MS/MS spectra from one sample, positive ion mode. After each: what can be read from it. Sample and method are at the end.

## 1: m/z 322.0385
88.0396 ... 0.041 C3H6NO2+
200.0346 ... 0.020
218.0447 ... 0.051 C11H8NO4+ loss of C3H4O2S
230.0265 ... 0.034
230.0455 ... 0.081 C12H8NO4+ loss of C2H4O2S
231.0114 ... 0.024
240.0109 ... 0.043
258.0213 ... 0.062 C13H8NO3S+ loss of CH2O2 + H2O
276.0330 ... 0.021
286.0175 ... 0.124 C14H8NO4S+ loss of 2 H2O
304.0278 ... 1.000 C14H10NO5S+ loss of H2O
322.0381 ... 0.105 C14H12NO6S+ precursor
Likely formula C14H11NO6S ([M+H]+, ion C14H12NO6S+). Estimated probability 0.86. tR 9.0 min.

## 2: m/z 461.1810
57.0340 ... 0.037
69.0339 ... 0.245 C4H5O+
70.0656 ... 0.030
81.0339 ... 0.039
83.0494 ... 0.074 C5H7O+
85.0286 ... 0.062 C4H5O2+
107.0859 ... 0.047 C8H11+
111.0443 ... 0.067 C6H7O2+
119.0857 ... 1.000 C9H11+
129.0549 ... 0.095 C6H9O3+
133.0649 ... 0.163 C9H9O+
135.0440 ... 0.035
135.0807 ... 0.116 C9H11O+
147.0445 ... 0.060 C9H7O2+
147.0655 ... 0.141 C6H11O4+
163.0392 ... 0.213 C9H7O3+
165.0543 ... 0.043 C9H9O3+
309.0966 ... 0.068 C15H17O7+ loss of C9H12O2
Best ion formula, uncertain: C24H29O9+. Estimated probability 0.51. tR 8.7 min.

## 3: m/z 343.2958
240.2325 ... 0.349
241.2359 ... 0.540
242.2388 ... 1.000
Ion formula C19H39N2O3+; adduct and structure open. Some main peaks are unassigned, so the spectrum may be mixed. tR 9.9 min.

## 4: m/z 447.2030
69.0340 ... 0.031
105.0699 ... 0.024
106.0778 ... 0.078
111.0441 ... 0.025
119.0856 ... 0.459 C9H11+
121.0649 ... 0.023
129.0548 ... 0.028
133.0649 ... 1.000 C9H9O+
135.0805 ... 0.028
151.0755 ... 0.112 C9H11O2+
279.1235 ... 0.023
Likely formula C24H30O8 ([M+H]+, ion C24H31O8+). Estimated probability 0.75. tR 9.9 min.
Possible structures for C24H30O8 [M+H]+ (probability): 0.13 COc1ccc(C2OC3COC(c4ccc(C)c(C)c4)OC3C(C(O)CO)O2)cc1OC | 0.09 COc1ccc(C2OCC3OC(c4ccc(C)c(C)c4)OC(C(O)CO)C3O2)cc1OC | 0.78 other

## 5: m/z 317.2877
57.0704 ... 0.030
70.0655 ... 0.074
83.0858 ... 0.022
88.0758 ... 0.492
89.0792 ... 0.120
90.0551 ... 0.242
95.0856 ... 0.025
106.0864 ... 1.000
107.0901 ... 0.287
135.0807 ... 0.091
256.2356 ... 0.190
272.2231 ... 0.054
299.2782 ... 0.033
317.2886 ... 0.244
Likely formula C18H37NO3 ([M+H]+, ion C18H38NO3+). The selected precursor is its M+1 isotope peak. Estimated probability 0.70. tR 11.9 min.

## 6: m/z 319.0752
211.0507 ... 0.025
226.0744 ... 0.036
243.0222 ... 0.090 C12H7N2O2S+ loss of C3H8O2
255.0767 ... 0.238 C14H11N2O3+ loss of CH4OS
271.0176 ... 0.144 C13H7N2O3S+ loss of C2H8O
286.0410 ... 0.829 C14H10N2O3S+•
301.0295 ... 0.023
301.0645 ... 1.000 C15H13N2O3S+ loss of H2O
Likely formula C15H14N2O4S ([M+H]+, ion C15H15N2O4S+). Estimated probability 0.85. tR 9.6 min.

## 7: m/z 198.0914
74.9379 ... 0.073
80.0496 ... 0.097 C5H6N+ loss of C8H6O
103.0542 ... 0.081 C8H7+ loss of C5H5NO
105.0700 ... 0.373 C8H9+ loss of C5H3NO
115.9642 ... 0.867
120.0444 ... 0.082 C7H6NO+ loss of C6H6
131.0491 ... 0.370 C9H7O+ loss of C4H5N
133.9751 ... 0.156
137.1339 ... 0.027
155.9747 ... 0.028
156.9759 ... 0.069
157.0971 ... 0.039
168.0810 ... 0.102 C12H10N+ loss of CH2O
169.0887 ... 0.040
170.0966 ... 0.497 C12H12N+ loss of CO
174.9860 ... 0.064
180.0811 ... 0.162 C13H10N+ loss of H2O
198.0915 ... 1.000 C13H12NO+ precursor
Ion formula C13H12NO+; adduct and structure open. Estimated probability 0.92. tR 9.2 min.

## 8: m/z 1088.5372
70.0656 ... 0.929 C4H8N+
84.0448 ... 0.133 C4H6NO+
86.0965 ... 0.253 C5H12N+
87.0557 ... 0.295 C3H7N2O+
91.8895 ... 0.202
101.0709 ... 0.157 C4H9N2O+
116.0709 ... 0.446 C5H10NO2+
120.0813 ... 0.098 C8H10N+
136.0759 ... 0.169 C8H10NO+
141.1026 ... 0.147 C7H13N2O+
211.1082 ... 1.000 C10H15N2O3+
233.1290 ... 0.982 C13H17N2O2+
261.1235 ... 0.742 C14H17N2O3+
279.1344 ... 0.100
325.1512 ... 0.342
342.1788 ... 0.159
376.1868 ... 0.444 C19H26N3O5+
453.2090 ... 0.222
Best ion formula, uncertain: C53H74N11O14+. Estimated probability 0.58. tR 7.9 min.

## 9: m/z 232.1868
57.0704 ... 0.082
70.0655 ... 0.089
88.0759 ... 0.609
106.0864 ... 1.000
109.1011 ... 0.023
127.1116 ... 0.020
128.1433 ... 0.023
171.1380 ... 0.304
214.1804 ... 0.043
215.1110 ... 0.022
Unassigned. tR 8.1 min.

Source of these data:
Source given for the study: 818|Bacteroides thetaiotaomicron
Instrument: Q Exactive
Method: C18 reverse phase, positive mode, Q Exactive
Medium: PSB
Time: 0 h
Treatment: Fries extract
Extract: C18 SPE, methanol-water (1:1)
Study: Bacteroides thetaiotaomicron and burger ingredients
